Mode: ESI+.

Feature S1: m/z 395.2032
Major, above 20% of base peak: 110.0698 [C5H8N3+] / 195.0874 [C8H11N4O2+] / 197.1032 [C8H13N4O2+] / 225.0990 [C11H15NO4+•] / 336.1637 [C15H22N5O4+ (loss of C2H5NO)] / 338.1779 [C15H24N5O4+ (loss of C2H3NO)]. Minor, below 20%: 84.0465 / 86.0954 [C5H12N+] / 122.0688 / 166.0595 [C7H8N3O2+] / 219.2088 / 226.0968 / 240.0995 / 251.1502 / 256.9487 / 292.1670 / 295.0706 / 297.1311 / 310.1879 / 330.0921 / 350.1823 [C16H24N5O4+ (loss of CH3NO)] / 354.7138.
Assignment: Ion C17H27N6O5+, likely [M+H]+ of C17H26N6O5; structure open. Estimated probability 0.70. RT 292 s.

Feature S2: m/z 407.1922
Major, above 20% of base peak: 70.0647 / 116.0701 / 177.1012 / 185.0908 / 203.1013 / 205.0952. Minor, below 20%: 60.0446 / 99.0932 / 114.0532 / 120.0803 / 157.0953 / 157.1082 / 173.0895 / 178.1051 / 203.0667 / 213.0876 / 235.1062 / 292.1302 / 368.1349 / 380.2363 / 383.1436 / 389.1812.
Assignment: Fragments with one fitting formula: 120.0803 C8H10N+, 116.0701 C5H10NO2+, 70.0647 C4H8N+, 60.0446 C2H6NO+. Possible markers: 120.0803 (phenylalanine immonium), 70.0647 (proline immonium). Tentative formulas, best first: C19H27N4O6+ 0.41. RT 290 s.

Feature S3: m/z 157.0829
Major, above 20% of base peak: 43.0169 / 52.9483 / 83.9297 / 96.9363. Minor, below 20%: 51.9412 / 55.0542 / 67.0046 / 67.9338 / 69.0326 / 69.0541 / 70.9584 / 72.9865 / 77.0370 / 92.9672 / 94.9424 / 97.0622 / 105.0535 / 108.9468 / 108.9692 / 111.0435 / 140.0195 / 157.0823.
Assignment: Reads as inorganic or metal-containing ion. Estimated probability 0.80. RT 285 s.

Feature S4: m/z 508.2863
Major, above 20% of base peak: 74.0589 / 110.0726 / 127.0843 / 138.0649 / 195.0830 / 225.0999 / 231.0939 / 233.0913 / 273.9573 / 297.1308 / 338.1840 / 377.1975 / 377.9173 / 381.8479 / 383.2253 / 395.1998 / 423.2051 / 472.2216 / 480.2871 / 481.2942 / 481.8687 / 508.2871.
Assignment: Neutral losses: CO to 480.2871. Fragments with one fitting formula: 138.0649 C6H8N3O+, 74.0589 C3H8NO+. RT 293 s.

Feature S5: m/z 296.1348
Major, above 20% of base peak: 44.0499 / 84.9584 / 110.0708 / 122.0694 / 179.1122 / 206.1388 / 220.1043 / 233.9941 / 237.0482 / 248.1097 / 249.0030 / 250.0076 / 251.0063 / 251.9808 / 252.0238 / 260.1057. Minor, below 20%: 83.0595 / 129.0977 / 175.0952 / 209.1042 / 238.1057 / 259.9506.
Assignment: Fragments with one fitting formula: 83.0595 C4H7N2+, 44.0499 C2H6N+. RT 295 s.

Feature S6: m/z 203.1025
Major, above 20% of base peak: 60.0442 [C2H6NO+] / 70.0647 [C4H8N+] / 86.0961 [C5H12N+] / 116.0693 [C5H10NO2+ (loss of C3H5NO2)] / 157.0715. Minor, below 20%: 40.9687 / 44.0478 / 52.9146 / 53.0383 [C4H5+] / 72.9350 / 83.0329 / 109.9624 / 113.8898 / 114.9822 / 116.1100 / 126.9467 / 131.0172 / 137.0307 / 148.0799 / 156.9565 / 158.0587 / 170.8640.
Assignment: [M+H]+ of C8H14N2O4; a weak lead is Ser-Pro, NC(CO)C(=O)N1CCCC1C(=O)O or something close to it. Estimated probability 0.67. RT 291 s.
Candidates for C8H14N2O4 [M+H]+, with the chance of each: Ser-Pro, NC(CO)C(=O)N1CCCC1C(=O)O 0.67; not listed 0.33

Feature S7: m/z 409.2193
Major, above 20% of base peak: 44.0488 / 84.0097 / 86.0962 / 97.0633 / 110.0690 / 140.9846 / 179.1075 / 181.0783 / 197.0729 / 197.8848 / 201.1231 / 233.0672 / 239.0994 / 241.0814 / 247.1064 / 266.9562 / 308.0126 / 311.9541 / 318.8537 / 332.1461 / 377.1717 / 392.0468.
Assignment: Fragments with one fitting formula: 86.0962 C5H12N+, 44.0488 C2H6N+. Possible markers: 86.0962 (leucine or isoleucine immonium). RT 295 s.

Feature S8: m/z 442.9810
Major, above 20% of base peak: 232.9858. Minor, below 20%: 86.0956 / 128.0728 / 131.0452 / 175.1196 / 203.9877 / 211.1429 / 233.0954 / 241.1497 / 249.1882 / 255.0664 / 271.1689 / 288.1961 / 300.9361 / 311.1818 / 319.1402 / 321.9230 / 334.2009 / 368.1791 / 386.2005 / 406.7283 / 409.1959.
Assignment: Fragments with one fitting formula: 86.0956 C5H12N+. Tentative formulas, best first: C10H13N4O10P2S+ 0.16. RT 289 s.

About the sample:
Sample origin: Homo sapiens
Instrument: 6545 Q-TOF LC/MS
Run details: method: reversed-phase LC; dose: 5 uL injection
Study: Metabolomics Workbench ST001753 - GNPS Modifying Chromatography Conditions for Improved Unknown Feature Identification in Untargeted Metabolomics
